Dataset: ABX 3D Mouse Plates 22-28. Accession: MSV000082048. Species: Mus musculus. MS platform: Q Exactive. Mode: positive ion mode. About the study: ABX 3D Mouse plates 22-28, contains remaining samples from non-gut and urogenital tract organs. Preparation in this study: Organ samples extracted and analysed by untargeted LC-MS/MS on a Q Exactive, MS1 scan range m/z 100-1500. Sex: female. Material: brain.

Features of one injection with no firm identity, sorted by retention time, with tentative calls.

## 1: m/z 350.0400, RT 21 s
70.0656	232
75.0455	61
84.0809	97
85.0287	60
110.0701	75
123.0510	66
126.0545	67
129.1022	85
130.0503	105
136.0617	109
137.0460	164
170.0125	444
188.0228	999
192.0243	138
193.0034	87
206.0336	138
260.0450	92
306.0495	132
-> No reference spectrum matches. Ranked ion formulas (unconfirmed): C9H12N5O8S+, score 0.67. Top candidate: [M+H]+ of C9H11N5O8S. Under C9H12N5O8S+: main product ions: 306.0495 C8H12N5O6S+, 260.0450 C7H10N5O4S+, 192.0243 C4H6N3O6+, 137.0460 C5H5N4O+, 136.0617 C5H6N5+, 130.0503 C5H8NO3+, 126.0545 C6H8NO2+, 85.0287 C4H5O2+, 84.0809 C5H10N+, 70.0656 C4H8N+. Losses from the precursor: CO2 to 306.0495.

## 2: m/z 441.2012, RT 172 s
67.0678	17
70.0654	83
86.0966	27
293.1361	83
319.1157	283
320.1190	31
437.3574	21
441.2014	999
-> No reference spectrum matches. Formula: undetermined. Small ions: 86.0966 C5H12N+, 70.0654 C4H8N+.

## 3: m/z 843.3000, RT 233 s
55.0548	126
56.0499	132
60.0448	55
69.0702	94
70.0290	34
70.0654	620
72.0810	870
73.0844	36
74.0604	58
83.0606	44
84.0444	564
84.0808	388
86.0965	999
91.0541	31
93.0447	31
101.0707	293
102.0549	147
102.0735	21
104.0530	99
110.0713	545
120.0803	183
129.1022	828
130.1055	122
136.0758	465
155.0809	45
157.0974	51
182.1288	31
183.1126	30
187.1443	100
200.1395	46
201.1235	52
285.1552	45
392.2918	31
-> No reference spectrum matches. Formula: undetermined. Small ions: 157.0974 C7H13N2O2+, 136.0758 C8H10NO+, 129.1022 C6H13N2O+, 120.0803 C8H10N+, 110.0713 C5H8N3+, 102.0549 C4H8NO2+, 101.0707 C4H9N2O+, 86.0965 C5H12N+, 84.0808 C5H10N+, 84.0444 C4H6NO+, 74.0604 C3H8NO+, 72.0810 C4H10N+, 70.0654 C4H8N+, 69.0702 C5H9+, 60.0448 C2H6NO+, 56.0499 C3H6N+, 55.0548 C4H7+.

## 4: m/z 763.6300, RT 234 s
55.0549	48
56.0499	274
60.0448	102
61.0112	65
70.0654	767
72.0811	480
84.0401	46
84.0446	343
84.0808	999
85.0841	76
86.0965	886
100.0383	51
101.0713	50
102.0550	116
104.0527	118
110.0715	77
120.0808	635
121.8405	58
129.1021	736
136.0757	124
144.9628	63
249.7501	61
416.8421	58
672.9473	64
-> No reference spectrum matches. Formula: undetermined. Small ions: 136.0757 C8H10NO+, 129.1021 C6H13N2O+, 120.0808 C8H10N+, 110.0715 C5H8N3+, 102.0550 C4H8NO2+, 101.0713 C4H9N2O+, 86.0965 C5H12N+, 84.0808 C5H10N+, 84.0446 C4H6NO+, 72.0811 C4H10N+, 70.0654 C4H8N+, 60.0448 C2H6NO+, 56.0499 C3H6N+.

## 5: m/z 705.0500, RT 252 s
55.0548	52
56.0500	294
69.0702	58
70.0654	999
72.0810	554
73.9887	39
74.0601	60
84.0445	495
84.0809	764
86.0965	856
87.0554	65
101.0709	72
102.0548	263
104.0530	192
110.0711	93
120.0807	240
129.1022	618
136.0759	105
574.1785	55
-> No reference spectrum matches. Formula: undetermined. Small ions: 136.0759 C8H10NO+, 129.1022 C6H13N2O+, 120.0807 C8H10N+, 110.0711 C5H8N3+, 102.0548 C4H8NO2+, 101.0709 C4H9N2O+, 87.0554 C3H7N2O+, 86.0965 C5H12N+, 84.0809 C5H10N+, 84.0445 C4H6NO+, 74.0601 C3H8NO+, 72.0810 C4H10N+, 70.0654 C4H8N+, 69.0702 C5H9+, 56.0500 C3H6N+, 55.0548 C4H7+.

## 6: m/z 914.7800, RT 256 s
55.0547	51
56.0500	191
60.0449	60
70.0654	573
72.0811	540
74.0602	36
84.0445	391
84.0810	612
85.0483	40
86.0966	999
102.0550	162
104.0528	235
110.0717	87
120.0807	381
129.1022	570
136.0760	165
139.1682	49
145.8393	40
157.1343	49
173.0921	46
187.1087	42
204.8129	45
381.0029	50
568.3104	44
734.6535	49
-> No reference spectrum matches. Formula: undetermined. Small ions: 136.0760 C8H10NO+, 129.1022 C6H13N2O+, 120.0807 C8H10N+, 102.0550 C4H8NO2+, 86.0966 C5H12N+, 84.0810 C5H10N+, 84.0445 C4H6NO+, 72.0811 C4H10N+, 70.0654 C4H8N+, 60.0449 C2H6NO+, 56.0500 C3H6N+, 55.0547 C4H7+.

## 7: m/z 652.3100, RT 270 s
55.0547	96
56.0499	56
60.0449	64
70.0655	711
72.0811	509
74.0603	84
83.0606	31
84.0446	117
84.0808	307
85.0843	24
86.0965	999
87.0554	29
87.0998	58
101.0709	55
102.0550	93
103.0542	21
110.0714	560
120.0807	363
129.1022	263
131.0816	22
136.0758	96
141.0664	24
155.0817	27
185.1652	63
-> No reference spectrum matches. Formula: undetermined. Small ions: 136.0758 C8H10NO+, 129.1022 C6H13N2O+, 120.0807 C8H10N+, 110.0714 C5H8N3+, 102.0550 C4H8NO2+, 101.0709 C4H9N2O+, 86.0965 C5H12N+, 84.0808 C5H10N+, 84.0446 C4H6NO+, 74.0603 C3H8NO+, 72.0811 C4H10N+, 70.0655 C4H8N+, 60.0449 C2H6NO+, 56.0499 C3H6N+, 55.0547 C4H7+.

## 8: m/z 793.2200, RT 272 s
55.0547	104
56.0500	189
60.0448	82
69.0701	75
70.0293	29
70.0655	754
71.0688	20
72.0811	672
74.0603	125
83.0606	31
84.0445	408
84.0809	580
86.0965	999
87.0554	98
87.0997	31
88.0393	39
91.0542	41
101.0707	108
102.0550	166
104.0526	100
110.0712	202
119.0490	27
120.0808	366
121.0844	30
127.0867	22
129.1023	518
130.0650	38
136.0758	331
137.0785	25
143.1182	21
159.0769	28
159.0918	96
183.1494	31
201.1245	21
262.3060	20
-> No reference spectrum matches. Formula: undetermined. Small ions: 159.0918 C10H11N2+, 136.0758 C8H10NO+, 129.1023 C6H13N2O+, 120.0808 C8H10N+, 110.0712 C5H8N3+, 102.0550 C4H8NO2+, 101.0707 C4H9N2O+, 87.0554 C3H7N2O+, 86.0965 C5H12N+, 84.0809 C5H10N+, 84.0445 C4H6NO+, 74.0603 C3H8NO+, 72.0811 C4H10N+, 70.0655 C4H8N+, 69.0701 C5H9+, 60.0448 C2H6NO+, 56.0500 C3H6N+, 55.0547 C4H7+.

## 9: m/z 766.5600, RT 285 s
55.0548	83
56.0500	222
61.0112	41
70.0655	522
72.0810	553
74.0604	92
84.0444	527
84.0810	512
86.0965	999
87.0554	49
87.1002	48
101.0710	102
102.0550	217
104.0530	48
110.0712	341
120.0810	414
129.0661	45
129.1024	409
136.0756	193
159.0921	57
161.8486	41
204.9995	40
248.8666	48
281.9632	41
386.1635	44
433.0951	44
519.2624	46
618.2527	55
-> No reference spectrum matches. Formula: undetermined. Small ions: 159.0921 C10H11N2+, 136.0756 C8H10NO+, 129.1024 C6H13N2O+, 120.0810 C8H10N+, 110.0712 C5H8N3+, 102.0550 C4H8NO2+, 101.0710 C4H9N2O+, 86.0965 C5H12N+, 84.0810 C5H10N+, 84.0444 C4H6NO+, 74.0604 C3H8NO+, 72.0810 C4H10N+, 70.0655 C4H8N+, 56.0500 C3H6N+, 55.0548 C4H7+.

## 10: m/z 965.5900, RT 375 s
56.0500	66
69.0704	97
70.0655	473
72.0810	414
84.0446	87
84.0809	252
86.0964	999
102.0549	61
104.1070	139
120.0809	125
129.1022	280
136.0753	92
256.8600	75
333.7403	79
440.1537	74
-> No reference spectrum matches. Formula: undetermined. Small ions: 129.1022 C6H13N2O+, 120.0809 C8H10N+, 104.1070 C5H14NO+, 102.0549 C4H8NO2+, 86.0964 C5H12N+, 84.0809 C5H10N+, 84.0446 C4H6NO+, 72.0810 C4H10N+, 70.0655 C4H8N+, 69.0704 C5H9+, 56.0500 C3H6N+.

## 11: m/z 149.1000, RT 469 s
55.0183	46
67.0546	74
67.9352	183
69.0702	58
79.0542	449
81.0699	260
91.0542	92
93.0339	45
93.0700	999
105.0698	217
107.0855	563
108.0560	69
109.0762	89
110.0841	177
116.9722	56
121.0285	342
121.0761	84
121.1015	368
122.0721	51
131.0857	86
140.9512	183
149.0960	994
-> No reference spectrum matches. Formula: undetermined.

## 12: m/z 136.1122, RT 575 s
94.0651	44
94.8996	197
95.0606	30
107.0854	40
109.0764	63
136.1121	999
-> The ion is C9H14N+.

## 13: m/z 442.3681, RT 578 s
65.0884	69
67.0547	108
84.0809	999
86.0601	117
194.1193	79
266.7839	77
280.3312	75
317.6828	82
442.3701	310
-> Ion formula probably C29H48NO2+.
Assigned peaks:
67.0547 = C5H7+
84.0809 = C5H10N+
86.0601 = C4H8NO+
442.3701 = precursor
Candidates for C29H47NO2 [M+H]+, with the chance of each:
COC1CCC2(C)C(CCC3C4CCC5(CC(C)=C4CC32)OC2CC(C)CNC2C5C)C1, p=0.25
CC1=C2CC3C(CCC4(C)CC(O)CCC34C)C2CCC2(C1)OC1CC(C)CNC1C2C, p=0.04
CC(CC1CCCCN(C)C1=O)C1CCC2C3CC=C4CC(O)CCC4(C)C3CCC12C, p=0.04
not listed, p=0.67

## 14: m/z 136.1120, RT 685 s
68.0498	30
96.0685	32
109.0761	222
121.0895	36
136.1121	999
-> The ion is C9H14N+.

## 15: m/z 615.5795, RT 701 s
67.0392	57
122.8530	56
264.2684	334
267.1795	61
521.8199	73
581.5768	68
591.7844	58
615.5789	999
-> [M+Na]+ of C38H76N2O2; probably CCCCCCCCCCCCCCCCCC(=O)NCCNC(=O)CCCCCCCCCCCCCCCCC or a near isomer. Likely class: Fatty Acyls. Another ion of the same compound would help confirm this.
Assigned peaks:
264.2684 = C18H34N+
615.5789 = precursor

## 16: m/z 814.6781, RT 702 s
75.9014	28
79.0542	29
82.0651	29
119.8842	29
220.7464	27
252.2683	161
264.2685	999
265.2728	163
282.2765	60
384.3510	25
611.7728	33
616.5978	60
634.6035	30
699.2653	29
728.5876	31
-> Likely the lipid HexCer 41:1;O3 (C47H91NO9, [M+H]+). A better scan would help confirm this.
Assigned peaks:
252.2683 = C17H34N+
264.2685 = C18H34N+
